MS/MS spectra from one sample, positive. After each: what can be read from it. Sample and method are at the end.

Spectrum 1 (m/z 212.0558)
strong, 50-100%: 166.0500 [C8H8NO3+ (loss of CH2O2)], 194.0448 [C9H8NO4+ (loss of H2O)]
medium, 10-50%: 123.0441 [C7H7O2+ (loss of C2H3NO3)], 140.0706 [C7H10NO2+ (loss of C2O3)], 195.0483
weak, 0-10%: 95.0492 [C6H7O+], 110.0601 [C6H8NO+], 122.0602 [C7H8NO+ (loss of C2H2O4)], 138.0550 [C7H8NO2+ (loss of C2H2O3)], 139.0632, 167.0534, 178.0498, 196.0609
What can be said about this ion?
Tentatively DIMBOA, COc1ccc2c(c1)OC(O)C(=O)N2O (C9H9NO5, [M+H]+). (p = 0.57). RT 108 s.
Chance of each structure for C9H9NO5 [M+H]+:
- DIMBOA, COc1ccc2c(c1)OC(O)C(=O)N2O, p=0.57
- N-hydroxy-N-(2-hydroxy-4-methoxyphenyl)-2-oxoacetamide, COc1ccc(N(O)C(=O)C=O)c(O)c1, p=0.04
- other, p=0.39

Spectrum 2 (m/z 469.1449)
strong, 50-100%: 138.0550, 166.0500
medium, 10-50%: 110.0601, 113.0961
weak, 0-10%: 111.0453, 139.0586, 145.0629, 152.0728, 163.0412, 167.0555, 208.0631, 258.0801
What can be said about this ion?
Likely metal adduct ion. (p = 0.52). RT 108 s.

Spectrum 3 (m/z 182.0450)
strong, 50-100%: 164.0343 [C8H6NO3+ (loss of H2O)]
medium, 10-50%: 80.0497 [C5H6N+], 113.9638, 136.0394 [C7H6NO2+ (loss of CH2O2)], 140.0181, 165.0378
weak, 0-10%: 108.0444 [C6H6NO+ (loss of C2H2O3)], 131.9743, 149.0235
What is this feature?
Likely DIBOA, O=C1C(O)Oc2ccccc2N1O or a close isomer (C8H7NO4, [M+H]+). (p = 0.73). RT 109 s.
Chance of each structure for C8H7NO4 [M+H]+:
- DIBOA, O=C1C(O)Oc2ccccc2N1O, p=0.36
- O=C1Nc2ccc(O)cc2OC1O, p=0.04
- other, p=0.60

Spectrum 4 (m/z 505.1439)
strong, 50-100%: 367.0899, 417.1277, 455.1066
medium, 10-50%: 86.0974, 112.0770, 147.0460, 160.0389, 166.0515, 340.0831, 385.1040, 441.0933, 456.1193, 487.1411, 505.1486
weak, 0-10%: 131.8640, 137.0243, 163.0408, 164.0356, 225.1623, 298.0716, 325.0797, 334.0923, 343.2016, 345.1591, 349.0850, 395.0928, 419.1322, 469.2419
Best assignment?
Low-mass fragments fit 86.0974 C5H12N+. No confident formula. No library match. RT 110 s.

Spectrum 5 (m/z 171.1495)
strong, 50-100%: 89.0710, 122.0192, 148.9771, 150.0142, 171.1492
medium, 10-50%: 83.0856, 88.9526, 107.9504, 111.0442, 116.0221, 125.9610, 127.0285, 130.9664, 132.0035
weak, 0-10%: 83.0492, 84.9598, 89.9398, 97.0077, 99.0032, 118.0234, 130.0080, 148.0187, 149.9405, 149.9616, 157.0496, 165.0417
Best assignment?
Ion formula probably C9H19N2O+. This spectrum alone may not be enough to confirm it. Some main peaks are unassigned, so the spectrum may be mixed. RT 112 s.

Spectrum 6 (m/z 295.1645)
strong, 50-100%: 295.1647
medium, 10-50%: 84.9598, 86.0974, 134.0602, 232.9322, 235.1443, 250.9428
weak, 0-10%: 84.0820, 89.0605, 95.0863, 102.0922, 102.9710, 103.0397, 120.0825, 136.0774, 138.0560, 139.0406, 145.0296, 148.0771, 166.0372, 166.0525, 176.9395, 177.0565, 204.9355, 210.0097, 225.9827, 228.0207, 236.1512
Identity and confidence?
Composition C15H23N2O4+; not identified further. A better scan would help confirm this. RT 112 s.

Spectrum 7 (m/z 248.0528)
strong, 50-100%: 248.0528 [precursor]
medium, 10-50%: 160.0370 [C7H7NNaO2+ (loss of C3H4O3)], 187.0239 [C8H6NNaO3+•]
weak, 0-10%: 83.0105 [C2H4NaO2+], 84.9605, 106.0865, 124.0870, 136.1122, 161.0409, 188.0317 [C8H7NNaO3+ (loss of C2H4O2)], 216.0269 [C9H7NNaO4+ (loss of CH4O)]
Best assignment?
Ion formula probably C10H11NNaO5+. (p = 0.65). RT 113 s.

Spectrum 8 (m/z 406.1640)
strong, 50-100%: 209.1173 [C12H17O3+], 259.1108 [C11H19N2O3S+]
medium, 10-50%: 131.0855 [C10H11+], 149.0961 [C10H13O+], 156.0864, 156.1040, 157.0683 [C8H13OS+], 162.0219 [C5H8NO3S+], 174.0972, 191.1067 [C12H15O2+], 210.1218, 260.1146
weak, 0-10%: 76.0218 [C2H6NS+], 81.0701 [C6H9+], 84.0445 [C4H6NO+], 98.0964 [C6H12N+], 116.0163 [C4H6NOS+], 121.0648 [C8H9O+], 130.0515, 132.0905, 144.0114 [C5H6NO2S+], 145.1031, 147.0442 [C9H7O2+], 163.1119 [C11H15O+], 177.0546 [C10H9O3+], 179.0484, 199.0363 [C7H7N2O5+], 216.0692 [C9H14NO3S+]
Best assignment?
C16H28N3O7S+; most likely C16H27N3O7S as [M+H]+. No structure assigned. Likely class: Carboxylic acids and derivatives. A better scan would help confirm this. (p = 0.85). RT 113 s.
Chance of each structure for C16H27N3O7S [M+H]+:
- CCCC(CC=O)SCC(NC(=O)CCC(N)C(=O)O)C(=O)NCC(=O)O, p=0.30
- other, p=0.70

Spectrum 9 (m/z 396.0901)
strong, 50-100%: 185.0421 [C6H10NaO5+]
medium, 10-50%: 203.0525 [C6H12NaO6+], 231.0475 [C7H12NaO7+], 396.0898 [precursor]
weak, 0-10%: 169.0473 [C6H10NaO4+], 186.0457, 232.0510, 379.0874
Best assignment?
Likely DIMBOA + O-Hex, COc1ccc2c(c1)OC(OC1OC(CO)C(O)C(O)C1O)C(=O)N2O or a close isomer (C15H19NO10, [M+Na]+). (p = 0.86). RT 119 s.
Chance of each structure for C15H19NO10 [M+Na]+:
- DIMBOA + O-Hex, COc1ccc2c(c1)OC(OC1OC(CO)C(O)C(O)C1O)C(=O)N2O, p=0.86
- other, p=0.14

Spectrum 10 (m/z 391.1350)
strong, 50-100%: 166.0499 [C8H8NO3+], 194.0448 [C9H8NO4+]
medium, 10-50%: 149.0234 [C8H5O3+], 195.0482, 212.0553 [C9H10NO5+]
weak, 0-10%: 110.0600 [C6H8NO+], 123.0440 [C7H7O2+], 138.0550 [C7H8NO2+], 167.0340 [C8H7O4+], 167.0533
Best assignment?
Likely DIMBOA + O-Hex, COc1ccc2c(c1)OC(OC1OC(CO)C(O)C(O)C1O)C(=O)N2O or a close isomer (C15H19NO10, [M+NH4]+). Likely class: Organooxygen compounds. (p = 0.90). RT 125 s.
Chance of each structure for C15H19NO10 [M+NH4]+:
- DIMBOA + O-Hex, COc1ccc2c(c1)OC(OC1OC(CO)C(O)C(O)C1O)C(=O)N2O, p=0.90
- other, p=0.10

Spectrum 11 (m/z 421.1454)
strong, 50-100%: 196.0605 [C9H10NO4+], 224.0555 [C10H10NO5+]
medium, 10-50%: 181.0370 [C8H7NO4+•], 225.0590, 242.0659 [C10H12NO6+]
weak, 0-10%: 137.0474, 153.0545 [C8H9O3+], 166.0501 [C8H8NO3+], 194.0448 [C9H8NO4+], 197.0639, 240.0179
Best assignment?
Likely COc1ccc2c(c1OC)OC(OC1OC(CO)C(O)C(O)C1O)C(=O)N2O or a close isomer (C16H21NO11, [M+NH4]+). Likely class: Organooxygen compounds. (p = 0.71). RT 127 s.
Chance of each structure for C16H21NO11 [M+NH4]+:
- COc1ccc2c(c1OC)OC(OC1OC(CO)C(O)C(O)C1O)C(=O)N2O, p=0.71
- other, p=0.29

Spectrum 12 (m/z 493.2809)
strong, 50-100%: 493.2807 [precursor]
medium, 10-50%: 98.0964 [C6H12N+], 119.0491 [C8H7O+], 155.1178 [C8H15N2O+], 229.2022 [C11H25N4O+], 251.0700 [C16H11O3+], 265.0855 [C17H13O3+]
weak, 0-10%: 84.0808 [C5H10N+], 100.0756 [C5H10NO+], 112.1120 [C7H14N+], 113.0709 [C5H9N2O+], 120.0573 [C8H8O+•], 129.1385 [C7H17N2+], 156.1217, 169.1334 [C9H17N2O+], 212.1756 [C11H22N3O+], 214.1913 [C11H24N3O+], 252.0735, 253.0860 [C16H13O3+], 266.0888, 269.0802 [C16H13O4+], 322.1435 [C20H20NO3+], 348.1602 [C22H22NO3+], 419.1961 [C25H27N2O4+ (loss of C3H10N2)], 450.2386 [C26H32N3O4+ (loss of C2H5N)], 464.2542 [C27H34N3O4+ (loss of CH3N)], 465.2570, 476.2541 [C28H34N3O4+ (loss of NH3)]
What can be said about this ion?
Tentatively O=C1C2c3cc(ccc3OC2c2ccc(O)cc2)C2CC(O)=NCCCN1CCCCNCCCN2 or a related isomer (C28H36N4O4, [M+H]+). Likely class: 2-arylbenzofuran flavonoids. (p = 0.52). RT 127 s.
Chance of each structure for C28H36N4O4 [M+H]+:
- O=C1C2c3cc(ccc3OC2c2ccc(O)cc2)C2CC(O)=NCCCN1CCCCNCCCN2, p=0.35
- O=C1CC2NCCCNCCCCN(CCCN1)C(=O)C=Cc1ccc(O)c(c1)Oc1ccc2cc1, p=0.12
- O=C1CC2NCCCNCCCCN(CCCN1)C(=O)C1c3c(cccc32)OC1c1ccc(O)cc1, p=0.11
- O=C1CC2NCCCCNCCCN(CCCN1)C(=O)C1c3cc2ccc3OC1c1ccc(O)cc1, p=0.06
- other, p=0.36

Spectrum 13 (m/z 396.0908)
strong, 50-100%: 185.0421 [C6H10NaO5+]
medium, 10-50%: 203.0525 [C6H12NaO6+], 231.0475 [C7H12NaO7+], 240.0178, 258.0283, 396.0898 [precursor]
weak, 0-10%: 185.0190, 186.0456, 194.0122, 212.0236, 379.0897
What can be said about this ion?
Likely DIMBOA + O-Hex, COc1ccc2c(c1)OC(OC1OC(CO)C(O)C(O)C1O)C(=O)N2O or a close isomer (C15H19NO10, [M+Na]+). Likely class: Organooxygen compounds. (p = 0.72). RT 130 s.
Chance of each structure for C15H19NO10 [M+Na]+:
- DIMBOA + O-Hex, COc1ccc2c(c1)OC(OC1OC(CO)C(O)C(O)C1O)C(=O)N2O, p=0.72
- other, p=0.28

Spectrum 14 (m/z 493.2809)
strong, 50-100%: 493.2806 [precursor]
medium, 10-50%: 119.0491 [C8H7O+], 155.1178 [C8H15N2O+], 229.2022 [C11H25N4O+], 251.0699 [C16H11O3+], 265.0855 [C17H13O3+]
weak, 0-10%: 84.0808 [C5H10N+], 98.0964 [C6H12N+], 100.0756 [C5H10NO+], 112.1120 [C7H14N+], 120.0572 [C8H8O+•], 129.1386 [C7H17N2+], 156.1216, 169.1336 [C9H17N2O+], 212.1757 [C11H22N3O+], 214.1912 [C11H24N3O+], 252.0733, 253.0859 [C16H13O3+], 266.0887, 269.0803 [C16H13O4+], 322.1433 [C20H20NO3+], 348.1597 [C22H22NO3+], 419.1960 [C25H27N2O4+ (loss of C3H10N2)], 450.2385 [C26H32N3O4+ (loss of C2H5N)], 451.2402, 464.2537 [C27H34N3O4+ (loss of CH3N)], 465.2565, 476.2545 [C28H34N3O4+ (loss of NH3)]
Best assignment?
Tentatively O=C1C2c3cc(ccc3OC2c2ccc(O)cc2)C2CC(O)=NCCCN1CCCCNCCCN2 or a related isomer (C28H36N4O4, [M+H]+). Likely class: 2-arylbenzofuran flavonoids. (p = 0.52). RT 133 s.
Chance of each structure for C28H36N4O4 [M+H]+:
- O=C1C2c3cc(ccc3OC2c2ccc(O)cc2)C2CC(O)=NCCCN1CCCCNCCCN2, p=0.35
- O=C1CC2NCCCNCCCCN(CCCN1)C(=O)C=Cc1ccc(O)c(c1)Oc1ccc2cc1, p=0.12
- O=C1CC2NCCCNCCCCN(CCCN1)C(=O)C1c3c(cccc32)OC1c1ccc(O)cc1, p=0.11
- O=C1CC2NCCCCNCCCN(CCCN1)C(=O)C1c3cc2ccc3OC1c1ccc(O)cc1, p=0.06
- other, p=0.36

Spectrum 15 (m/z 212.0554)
strong, 50-100%: 166.0499 [C8H8NO3+ (loss of CH2O2)], 194.0448 [C9H8NO4+ (loss of H2O)]
medium, 10-50%: 95.0491 [C6H7O+], 110.0601 [C6H8NO+], 122.0600 [C7H8NO+ (loss of C2H2O4)], 123.0440 [C7H7O2+ (loss of C2H3NO3)], 138.0549 [C7H8NO2+ (loss of C2H2O3)], 167.0534, 195.0483
weak, 0-10%: 149.0472, 151.0264
Identity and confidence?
[M+H]+ of C9H9NO5, probably DIMBOA, COc1ccc2c(c1)OC(O)C(=O)N2O. Likely class: Benzoxazines. (p = 0.80). RT 134 s.
Chance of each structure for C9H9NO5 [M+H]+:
- DIMBOA, COc1ccc2c(c1)OC(O)C(=O)N2O, p=0.80
- other, p=0.20

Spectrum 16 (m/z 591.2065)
strong, 50-100%: 591.2056 [precursor]
medium, 10-50%: 232.0707 [C11H13NaO4+•], 267.1200 [C12H20NaO5+], 351.1053, 365.1210, 429.1603
weak, 0-10%: 175.0368 [C8H8NaO3+], 185.0450 [C8H9O5+], 217.0509 [C12H9O4+], 219.0629 [C10H12NaO4+], 232.0497, 233.0786 [C11H14NaO4+], 268.1240, 352.1082, 361.0290, 363.1066, 366.1245, 381.1244, 430.1742
What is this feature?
C27H36NaO13+; most likely C27H36O13 as [M+Na]+. No structure assigned. A better scan would help confirm this. (p = 0.86). RT 136 s.

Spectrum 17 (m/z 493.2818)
strong, 50-100%: 493.2809 [precursor]
medium, 10-50%: 86.0966 [C5H12N+], 98.0965 [C6H12N+], 119.0492 [C8H7O+], 155.1179 [C8H15N2O+], 229.2023 [C11H25N4O+], 246.0759 [C13H12NO4+], 251.0696 [C16H11O3+], 265.0859 [C17H13O3+]
weak, 0-10%: 84.0812 [C5H10N+], 100.0767 [C5H10NO+], 112.1132, 120.0582, 120.0820, 129.1403, 147.0461, 173.1307, 214.0518, 214.1945, 247.0815, 253.0899, 266.0936, 269.0835, 322.1494, 410.2346 [C25H32NO4+ (loss of C3H5N3)], 450.2487, 464.2632, 476.2625
What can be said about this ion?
Tentatively O=C1C2c3cc(ccc3OC2c2ccc(O)cc2)C2CC(O)=NCCCN1CCCCNCCCN2 or a related isomer (C28H36N4O4, [M+H]+). Likely class: 2-arylbenzofuran flavonoids. A better scan would help confirm this. (p = 0.51). RT 138 s.
Chance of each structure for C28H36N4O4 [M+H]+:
- O=C1C2c3cc(ccc3OC2c2ccc(O)cc2)C2CC(O)=NCCCN1CCCCNCCCN2, p=0.30
- O=C1CC2NCCCCNCCCN(CCCN1)C(=O)C1c3cc2ccc3OC1c1ccc(O)cc1, p=0.07
- O=C1CC2NCCCNCCCCN(CCCN1)C(=O)C=Cc1ccc(O)c(c1)Oc1ccc2cc1, p=0.06
- O=C1CC2NCCCNCCCCN(CCCN1)C(=O)C1c3c(cccc32)OC1c1ccc(O)cc1, p=0.05
- other, p=0.52

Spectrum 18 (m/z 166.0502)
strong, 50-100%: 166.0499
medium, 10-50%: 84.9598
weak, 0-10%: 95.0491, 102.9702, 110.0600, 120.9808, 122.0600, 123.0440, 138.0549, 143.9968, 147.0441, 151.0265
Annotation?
Composition C8H8NO3+; not identified further. Possibly formed in the source. RT 139 s.

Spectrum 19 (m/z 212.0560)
strong, 50-100%: 166.0500 [C8H8NO3+ (loss of CH2O2)], 194.0449 [C9H8NO4+ (loss of H2O)]
medium, 10-50%: 95.0491 [C6H7O+], 110.0601 [C6H8NO+], 122.0600 [C7H8NO+ (loss of C2H2O4)], 123.0441 [C7H7O2+ (loss of C2H3NO3)], 138.0549 [C7H8NO2+ (loss of C2H2O3)], 167.0536, 195.0485
weak, 0-10%: 88.0759, 149.0474, 151.0265
Best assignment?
[M+H]+ of C9H9NO5, probably DIMBOA, COc1ccc2c(c1)OC(O)C(=O)N2O. Likely class: Benzoxazines. (p = 0.79). RT 139 s.
Chance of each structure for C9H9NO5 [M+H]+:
- DIMBOA, COc1ccc2c(c1)OC(O)C(=O)N2O, p=0.79
- other, p=0.21

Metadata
Organism or sample type: Zea mays with Bacillus subtilis
Mass spectrometer: Q-Exactive
Preparation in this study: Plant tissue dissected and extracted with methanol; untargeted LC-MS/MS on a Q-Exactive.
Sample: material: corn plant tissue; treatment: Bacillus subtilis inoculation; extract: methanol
Dataset: Corn-Bacillus Interaction V
Accession: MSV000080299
